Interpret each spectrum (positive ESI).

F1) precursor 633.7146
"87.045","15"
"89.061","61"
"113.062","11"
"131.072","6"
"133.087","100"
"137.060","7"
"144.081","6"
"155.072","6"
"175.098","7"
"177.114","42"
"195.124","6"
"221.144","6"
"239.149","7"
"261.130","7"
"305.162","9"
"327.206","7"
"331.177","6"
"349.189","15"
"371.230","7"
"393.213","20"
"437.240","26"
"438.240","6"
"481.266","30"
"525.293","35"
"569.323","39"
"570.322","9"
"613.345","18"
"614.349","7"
By mass alone: 144.081 C10H10N+, 89.061 C4H9O2+, 87.045 C4H7O2+. Retention time: 4.3 min.

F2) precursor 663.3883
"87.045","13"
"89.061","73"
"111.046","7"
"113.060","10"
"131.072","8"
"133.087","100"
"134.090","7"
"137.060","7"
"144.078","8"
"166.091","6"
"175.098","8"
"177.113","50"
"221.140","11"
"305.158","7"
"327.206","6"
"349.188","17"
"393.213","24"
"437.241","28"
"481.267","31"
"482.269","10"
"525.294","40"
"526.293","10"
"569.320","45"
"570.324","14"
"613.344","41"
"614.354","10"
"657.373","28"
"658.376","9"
By mass alone: 89.061 C4H9O2+, 87.045 C4H7O2+. Retention time: 4.3 min.

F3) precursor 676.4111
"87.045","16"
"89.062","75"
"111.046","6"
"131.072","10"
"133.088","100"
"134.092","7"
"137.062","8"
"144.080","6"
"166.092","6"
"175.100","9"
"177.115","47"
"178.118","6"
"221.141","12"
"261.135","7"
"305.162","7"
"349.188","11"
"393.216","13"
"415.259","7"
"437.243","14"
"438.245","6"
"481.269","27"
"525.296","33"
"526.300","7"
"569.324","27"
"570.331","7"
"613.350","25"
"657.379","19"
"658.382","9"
By mass alone: 87.045 C4H7O2+. Retention time: 4.3 min.

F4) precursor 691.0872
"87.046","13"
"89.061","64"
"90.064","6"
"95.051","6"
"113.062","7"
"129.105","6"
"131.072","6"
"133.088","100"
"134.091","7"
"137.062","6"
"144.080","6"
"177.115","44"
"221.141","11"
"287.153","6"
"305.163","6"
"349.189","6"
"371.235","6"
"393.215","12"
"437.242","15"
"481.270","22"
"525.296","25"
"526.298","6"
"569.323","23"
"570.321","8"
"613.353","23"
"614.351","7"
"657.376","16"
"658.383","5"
By mass alone: 95.051 C6H7O+, 89.061 C4H9O2+. Retention time: 4.4 min.

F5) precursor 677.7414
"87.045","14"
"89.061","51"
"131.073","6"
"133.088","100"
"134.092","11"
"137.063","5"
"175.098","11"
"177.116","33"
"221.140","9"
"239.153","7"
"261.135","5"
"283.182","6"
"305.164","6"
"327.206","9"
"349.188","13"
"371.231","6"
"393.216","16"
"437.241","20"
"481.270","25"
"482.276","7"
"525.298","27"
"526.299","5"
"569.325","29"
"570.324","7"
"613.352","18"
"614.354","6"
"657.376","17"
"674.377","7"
By mass alone: 89.061 C4H9O2+, 87.045 C4H7O2+. Retention time: 4.4 min.

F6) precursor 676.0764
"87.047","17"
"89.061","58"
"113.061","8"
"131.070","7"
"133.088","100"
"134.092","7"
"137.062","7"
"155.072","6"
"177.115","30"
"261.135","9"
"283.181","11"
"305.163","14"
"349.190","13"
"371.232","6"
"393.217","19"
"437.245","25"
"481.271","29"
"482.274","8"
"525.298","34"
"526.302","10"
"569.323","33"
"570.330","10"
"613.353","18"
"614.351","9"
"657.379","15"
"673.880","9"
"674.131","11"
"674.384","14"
By mass alone: 113.061 C6H9O2+, 89.061 C4H9O2+. Retention time: 4.4 min.

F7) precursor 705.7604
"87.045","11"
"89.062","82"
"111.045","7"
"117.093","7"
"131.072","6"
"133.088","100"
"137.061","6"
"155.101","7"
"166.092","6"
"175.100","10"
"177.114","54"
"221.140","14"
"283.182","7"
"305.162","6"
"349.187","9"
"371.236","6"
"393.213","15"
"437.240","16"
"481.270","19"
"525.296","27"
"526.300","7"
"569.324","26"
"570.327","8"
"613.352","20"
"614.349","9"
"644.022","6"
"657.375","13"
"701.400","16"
By mass alone: 111.045 C6H7O2+, 87.045 C4H7O2+. Retention time: 4.4 min.

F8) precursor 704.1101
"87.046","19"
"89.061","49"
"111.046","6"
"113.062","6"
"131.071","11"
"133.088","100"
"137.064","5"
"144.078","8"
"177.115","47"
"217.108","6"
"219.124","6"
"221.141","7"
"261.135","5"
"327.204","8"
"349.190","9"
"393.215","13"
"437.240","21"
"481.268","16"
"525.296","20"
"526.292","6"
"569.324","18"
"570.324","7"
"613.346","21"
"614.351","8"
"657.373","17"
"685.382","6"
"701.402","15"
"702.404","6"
By mass alone: 111.046 C6H7O2+, 89.061 C4H9O2+, 87.046 C4H7O2+. Retention time: 4.4 min.

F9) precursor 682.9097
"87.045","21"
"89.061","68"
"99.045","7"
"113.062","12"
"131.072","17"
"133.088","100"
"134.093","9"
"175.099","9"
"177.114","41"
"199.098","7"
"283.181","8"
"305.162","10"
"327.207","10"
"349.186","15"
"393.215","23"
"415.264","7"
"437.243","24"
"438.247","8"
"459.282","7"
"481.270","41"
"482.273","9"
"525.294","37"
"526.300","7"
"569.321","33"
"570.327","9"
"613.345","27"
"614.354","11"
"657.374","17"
By mass alone: 99.045 C5H7O2+, 87.045 C4H7O2+. Retention time: 4.4 min.

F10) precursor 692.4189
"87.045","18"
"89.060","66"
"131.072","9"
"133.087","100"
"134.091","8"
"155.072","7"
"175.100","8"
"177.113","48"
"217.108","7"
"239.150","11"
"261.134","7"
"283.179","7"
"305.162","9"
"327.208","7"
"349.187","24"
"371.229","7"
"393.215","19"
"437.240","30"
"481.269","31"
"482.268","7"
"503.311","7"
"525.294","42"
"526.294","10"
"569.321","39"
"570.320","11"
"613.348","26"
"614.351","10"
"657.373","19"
By mass alone: 89.060 C4H9O2+, 87.045 C4H7O2+. Retention time: 4.4 min.

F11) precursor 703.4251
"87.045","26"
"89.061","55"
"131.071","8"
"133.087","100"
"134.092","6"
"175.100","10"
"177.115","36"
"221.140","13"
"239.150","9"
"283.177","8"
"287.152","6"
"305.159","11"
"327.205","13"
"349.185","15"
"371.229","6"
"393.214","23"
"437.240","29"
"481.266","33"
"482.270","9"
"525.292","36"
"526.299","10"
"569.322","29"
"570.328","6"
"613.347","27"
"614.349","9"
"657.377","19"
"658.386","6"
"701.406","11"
By mass alone: 89.061 C4H9O2+, 87.045 C4H7O2+. Retention time: 4.4 min.

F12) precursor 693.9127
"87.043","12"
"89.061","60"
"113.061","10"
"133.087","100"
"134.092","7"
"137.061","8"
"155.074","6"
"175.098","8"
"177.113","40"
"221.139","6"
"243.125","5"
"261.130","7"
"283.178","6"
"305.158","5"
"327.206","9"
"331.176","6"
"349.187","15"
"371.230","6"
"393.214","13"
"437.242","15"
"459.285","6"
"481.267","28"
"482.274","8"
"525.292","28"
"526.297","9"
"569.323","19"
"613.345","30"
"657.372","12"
By mass alone: 113.061 C6H9O2+, 89.061 C4H9O2+, 87.043 C4H7O2+. Retention time: 4.4 min.

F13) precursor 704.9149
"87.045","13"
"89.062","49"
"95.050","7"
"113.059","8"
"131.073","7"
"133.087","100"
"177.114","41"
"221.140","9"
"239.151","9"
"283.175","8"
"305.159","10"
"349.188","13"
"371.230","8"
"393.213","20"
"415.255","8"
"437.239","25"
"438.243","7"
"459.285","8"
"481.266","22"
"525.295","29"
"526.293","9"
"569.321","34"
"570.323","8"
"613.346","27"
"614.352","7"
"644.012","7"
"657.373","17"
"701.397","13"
By mass alone: 95.050 C6H7O+, 87.045 C4H7O2+. Retention time: 4.4 min.

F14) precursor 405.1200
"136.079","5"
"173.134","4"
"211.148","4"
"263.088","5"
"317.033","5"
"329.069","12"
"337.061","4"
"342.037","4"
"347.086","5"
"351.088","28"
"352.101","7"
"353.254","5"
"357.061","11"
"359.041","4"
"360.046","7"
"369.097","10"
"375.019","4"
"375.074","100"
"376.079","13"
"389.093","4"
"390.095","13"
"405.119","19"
C20H21O9+; most likely C20H20O9 as [M+H]+. No structure assigned. Retention time: 4.4 min.
Fragment ions: 211.148: C16H19+ (C4H2O9 lost); 329.069: C17H13O7+ (C3H8O2 lost); 351.088: C20H15O6+ (3 H2O lost); 357.061: C18H13O8+ (C2H8O lost); 369.097: C20H17O7+ (2 H2O lost); 375.074: C18H15O9+ (C2H6 lost); 405.119: C20H21O9+ (precursor)

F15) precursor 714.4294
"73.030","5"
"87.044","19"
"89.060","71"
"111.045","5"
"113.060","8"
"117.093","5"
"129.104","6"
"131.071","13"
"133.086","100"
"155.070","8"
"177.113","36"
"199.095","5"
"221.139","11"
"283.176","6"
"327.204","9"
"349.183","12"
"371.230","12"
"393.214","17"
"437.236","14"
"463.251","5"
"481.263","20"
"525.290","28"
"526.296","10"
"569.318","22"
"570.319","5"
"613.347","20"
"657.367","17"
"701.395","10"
Tentative composition C33H64NO15+. Retention time: 4.5 min.
Fragment ions: 87.044: C4H7O2+; 89.060: C4H9O2+; 111.045: C6H7O2+; 113.060: C6H9O2+; 117.093: C6H13O2+; 131.071: C6H11O3+; 155.070: C8H11O3+; 177.113: C8H17O4+; 221.139: C10H21O5+; 283.176: C12H27O7+; 327.204: C14H31O8+; 371.230: C16H35O9+; 393.214: C18H33O9+; 437.236: C20H37O10+; 481.263: C22H41O11+; 525.290: C24H45O12+ (C9H19NO3 lost); 569.318: C26H49O13+ (C7H15NO2 lost); 613.347: C28H53O14+ (C5H11NO lost); 657.367: C30H57O15+ (C3H7N lost)

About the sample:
Sample origin: Homo sapiens
Acquired on: maXis
Preparation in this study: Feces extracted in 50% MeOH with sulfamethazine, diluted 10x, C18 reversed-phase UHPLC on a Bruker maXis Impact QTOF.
Material: feces
Method: C18 RP-UHPLC, Bruker maXis Impact
Extract: 50% methanol
Treatment: with buffer
Clinical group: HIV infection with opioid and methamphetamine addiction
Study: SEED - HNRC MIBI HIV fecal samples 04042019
Keywords: CMI, SEED, HIV, fecal, Human
MassIVE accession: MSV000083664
